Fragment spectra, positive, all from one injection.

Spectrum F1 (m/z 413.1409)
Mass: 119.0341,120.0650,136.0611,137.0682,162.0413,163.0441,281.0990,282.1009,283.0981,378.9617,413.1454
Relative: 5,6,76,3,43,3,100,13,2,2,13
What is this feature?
Tentatively N6-Threonylcarbamoyladenosine, CC(O)C(NC(=O)Nc1ncnc2c1ncn2C1OC(CO)C(O)C1O)C(=O)O (C15H20N6O8, [M+H]+). Likely class: Purine nucleosides. tR 101 s.
Structure candidates for C15H20N6O8 [M+H]+, most likely first: N6-Threonylcarbamoyladenosine, CC(O)C(NC(=O)Nc1ncnc2c1ncn2C1OC(CO)C(O)C1O)C(=O)O (53%) | other (47%)
Peak formulas, by exact mass: 119.0341 = C4H7O4+ | 120.0650 = C4H10NO3+ | 413.1454 = C15H21N6O8+ precursor

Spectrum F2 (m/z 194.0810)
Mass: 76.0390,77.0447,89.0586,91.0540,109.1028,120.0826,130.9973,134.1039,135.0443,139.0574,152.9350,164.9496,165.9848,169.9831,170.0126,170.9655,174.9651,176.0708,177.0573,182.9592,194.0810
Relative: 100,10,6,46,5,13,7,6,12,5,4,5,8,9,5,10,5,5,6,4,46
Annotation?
Formula candidates: C10H12NO3+ 0.92. The first would be C10H11NO3 as [M+H]+. Under C10H12NO3+: fragment formulas: 176.0708 C10H10NO2+, 135.0443 C8H7O2+, 91.0540 C7H7+, 89.0586 C4H9O2+, 76.0390 C2H6NO2+. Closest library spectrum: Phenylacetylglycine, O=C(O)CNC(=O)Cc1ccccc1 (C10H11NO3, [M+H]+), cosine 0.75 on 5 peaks; too weak to name it. tR 114 s.

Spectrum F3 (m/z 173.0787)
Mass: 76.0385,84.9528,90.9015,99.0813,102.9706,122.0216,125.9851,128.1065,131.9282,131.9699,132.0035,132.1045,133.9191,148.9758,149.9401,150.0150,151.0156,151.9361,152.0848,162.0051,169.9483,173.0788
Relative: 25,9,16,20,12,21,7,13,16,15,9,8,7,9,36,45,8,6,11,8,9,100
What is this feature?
Ion formula probably C6H14NaO4+. This spectrum alone may not be enough to confirm it. Much of the strong signal is not assigned to this ion. tR 123 s.

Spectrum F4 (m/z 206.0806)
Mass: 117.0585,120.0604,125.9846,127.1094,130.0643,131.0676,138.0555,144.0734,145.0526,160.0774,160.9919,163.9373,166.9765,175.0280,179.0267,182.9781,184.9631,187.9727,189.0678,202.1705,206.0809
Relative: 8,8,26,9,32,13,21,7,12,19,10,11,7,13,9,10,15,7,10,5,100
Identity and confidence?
Composition C11H12NO3+; not identified further. This scan alone may not settle the call. tR 125 s.

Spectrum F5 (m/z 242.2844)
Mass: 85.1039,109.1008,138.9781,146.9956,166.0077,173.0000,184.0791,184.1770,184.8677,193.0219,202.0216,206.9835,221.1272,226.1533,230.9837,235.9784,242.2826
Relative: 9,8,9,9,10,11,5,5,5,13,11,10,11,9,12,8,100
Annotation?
Ion formula probably C16H36N+. tR 174 s.

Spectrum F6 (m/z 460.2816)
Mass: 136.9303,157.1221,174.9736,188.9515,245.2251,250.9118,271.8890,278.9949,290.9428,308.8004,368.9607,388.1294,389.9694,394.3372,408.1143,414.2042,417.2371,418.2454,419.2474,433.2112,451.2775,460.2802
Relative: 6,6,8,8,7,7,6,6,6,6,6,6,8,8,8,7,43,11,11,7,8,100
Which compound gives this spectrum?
Composition C21H44NNaO6P+; not identified further. Another ion of the same compound would help confirm this. tR 257 s.

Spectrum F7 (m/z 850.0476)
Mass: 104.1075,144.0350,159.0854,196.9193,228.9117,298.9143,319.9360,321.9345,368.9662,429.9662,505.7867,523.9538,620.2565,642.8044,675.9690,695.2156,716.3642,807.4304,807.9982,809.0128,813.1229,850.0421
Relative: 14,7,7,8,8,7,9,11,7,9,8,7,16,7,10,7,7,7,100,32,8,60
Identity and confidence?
Neutral losses: C3H6 to 807.9982. tR 261 s.

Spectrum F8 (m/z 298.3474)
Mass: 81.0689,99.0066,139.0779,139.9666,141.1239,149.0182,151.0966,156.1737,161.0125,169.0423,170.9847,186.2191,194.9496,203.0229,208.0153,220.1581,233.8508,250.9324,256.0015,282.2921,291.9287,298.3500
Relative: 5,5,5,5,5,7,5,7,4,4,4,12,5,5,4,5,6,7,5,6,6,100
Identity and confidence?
Ion formula probably C20H44N+. tR 267 s.

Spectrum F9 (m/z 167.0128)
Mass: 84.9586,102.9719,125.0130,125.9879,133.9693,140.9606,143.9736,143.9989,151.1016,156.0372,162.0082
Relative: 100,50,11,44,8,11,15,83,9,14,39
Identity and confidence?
Likely inorganic or metal-containing ion. tR 271 s.

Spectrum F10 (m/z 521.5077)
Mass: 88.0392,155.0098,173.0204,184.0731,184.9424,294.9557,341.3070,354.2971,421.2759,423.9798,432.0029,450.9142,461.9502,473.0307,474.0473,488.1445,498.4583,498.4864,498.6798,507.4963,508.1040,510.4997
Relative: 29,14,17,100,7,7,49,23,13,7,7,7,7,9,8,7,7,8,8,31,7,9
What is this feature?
Unknown. tR 295 s.

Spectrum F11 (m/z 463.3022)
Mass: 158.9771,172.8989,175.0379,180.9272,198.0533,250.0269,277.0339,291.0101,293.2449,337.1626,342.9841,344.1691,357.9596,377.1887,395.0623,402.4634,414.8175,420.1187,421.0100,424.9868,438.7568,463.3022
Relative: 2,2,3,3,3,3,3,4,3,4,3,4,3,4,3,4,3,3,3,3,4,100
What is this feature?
Composition C25H44NaO6+; not identified further. Another ion of the same compound would help confirm this. tR 301 s.

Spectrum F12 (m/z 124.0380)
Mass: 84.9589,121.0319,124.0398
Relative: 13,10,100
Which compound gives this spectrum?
Ion formula probably C6H6NO2+. tR 318 s.

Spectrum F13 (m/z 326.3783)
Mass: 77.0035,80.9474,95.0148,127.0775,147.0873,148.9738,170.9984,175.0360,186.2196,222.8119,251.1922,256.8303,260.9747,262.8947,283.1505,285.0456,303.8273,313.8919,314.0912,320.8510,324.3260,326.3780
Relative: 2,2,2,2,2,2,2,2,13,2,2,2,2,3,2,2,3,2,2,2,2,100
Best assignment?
Ion formula probably C22H48N+. tR 323 s.

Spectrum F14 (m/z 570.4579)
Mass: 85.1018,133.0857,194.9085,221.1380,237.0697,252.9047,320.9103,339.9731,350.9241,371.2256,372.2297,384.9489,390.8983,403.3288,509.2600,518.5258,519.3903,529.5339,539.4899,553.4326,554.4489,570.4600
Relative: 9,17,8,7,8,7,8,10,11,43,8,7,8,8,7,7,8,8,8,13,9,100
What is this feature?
Neutral losses: NH3 to 553.4326. tR 345 s.

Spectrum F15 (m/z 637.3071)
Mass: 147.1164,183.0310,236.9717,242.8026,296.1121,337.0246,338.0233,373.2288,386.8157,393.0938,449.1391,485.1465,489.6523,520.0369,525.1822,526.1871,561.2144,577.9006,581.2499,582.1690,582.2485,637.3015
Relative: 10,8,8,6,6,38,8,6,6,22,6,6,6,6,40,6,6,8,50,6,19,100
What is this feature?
Ion formula probably C23H46N6NaO13+. This scan alone may not settle the call. tR 437 s.
Structure candidates for C23H46N6O13 [M+Na]+, most likely first: Neomycin, NCC1OC(OC2C(CO)OC(OC3C(O)C(N)CC(N)C3OC3OC(CN)C(O)C(O)C3N)C2O)C(N)C(O)C1O (18%) | other (82%)
Peak formulas, by exact mass: 147.1164 = C11H15+ | 637.3015 = C23H46N6NaO13+ precursor

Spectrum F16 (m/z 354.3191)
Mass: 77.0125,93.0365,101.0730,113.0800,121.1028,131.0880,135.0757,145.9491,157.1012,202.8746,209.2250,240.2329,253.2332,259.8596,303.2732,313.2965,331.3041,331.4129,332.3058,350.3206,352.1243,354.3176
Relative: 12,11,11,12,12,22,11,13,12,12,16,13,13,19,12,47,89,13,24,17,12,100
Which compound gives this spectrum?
Not annotated. tR 487 s.

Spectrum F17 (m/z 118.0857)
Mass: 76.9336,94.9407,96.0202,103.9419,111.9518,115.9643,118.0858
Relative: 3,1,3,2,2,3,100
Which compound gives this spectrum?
Ion formula probably C5H12NO2+. This scan alone may not settle the call. tR 502 s.

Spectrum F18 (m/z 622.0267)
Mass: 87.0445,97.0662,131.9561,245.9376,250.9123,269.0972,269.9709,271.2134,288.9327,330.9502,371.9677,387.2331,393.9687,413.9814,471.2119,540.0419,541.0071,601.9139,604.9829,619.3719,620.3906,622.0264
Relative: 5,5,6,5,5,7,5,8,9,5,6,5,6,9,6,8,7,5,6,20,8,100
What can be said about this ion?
No confident match or formula. tR 517 s.

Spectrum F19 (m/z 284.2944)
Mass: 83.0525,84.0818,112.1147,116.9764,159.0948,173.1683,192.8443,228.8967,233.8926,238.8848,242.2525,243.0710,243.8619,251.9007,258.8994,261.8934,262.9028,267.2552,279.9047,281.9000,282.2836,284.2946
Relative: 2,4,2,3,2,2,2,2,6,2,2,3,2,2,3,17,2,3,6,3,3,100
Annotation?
Ion formula probably C18H38NO+. tR 547 s.

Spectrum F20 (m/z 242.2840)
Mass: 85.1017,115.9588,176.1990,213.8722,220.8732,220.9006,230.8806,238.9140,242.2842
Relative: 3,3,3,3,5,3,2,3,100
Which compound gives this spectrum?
Ion formula probably C16H36N+. tR 549 s.

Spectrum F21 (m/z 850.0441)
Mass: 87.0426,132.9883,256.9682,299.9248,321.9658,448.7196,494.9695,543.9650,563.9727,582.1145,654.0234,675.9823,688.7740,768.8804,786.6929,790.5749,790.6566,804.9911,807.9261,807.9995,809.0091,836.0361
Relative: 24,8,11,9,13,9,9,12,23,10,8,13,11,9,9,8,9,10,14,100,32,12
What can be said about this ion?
Neutral losses: C3H6 to 807.9995, C2H7N to 804.9911. tR 554 s.

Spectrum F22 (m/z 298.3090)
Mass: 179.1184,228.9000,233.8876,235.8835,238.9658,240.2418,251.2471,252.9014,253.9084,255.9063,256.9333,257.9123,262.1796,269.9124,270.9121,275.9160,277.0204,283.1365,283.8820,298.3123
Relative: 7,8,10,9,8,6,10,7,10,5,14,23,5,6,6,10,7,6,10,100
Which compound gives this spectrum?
Ion formula probably C19H40NO+. This scan alone may not settle the call. tR 570 s.

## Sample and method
Sample origin: Mus musculus
Mass spectrometer: Bruker impact HD (Q-TOF)
Preparation in this study: Untargeted LC-MS/MS on a Bruker impact HD Q-TOF of extracts from maternal and fetal tissues, serum, urine, feces and cecal content.
This injection: time: embryonic day 17.5
Data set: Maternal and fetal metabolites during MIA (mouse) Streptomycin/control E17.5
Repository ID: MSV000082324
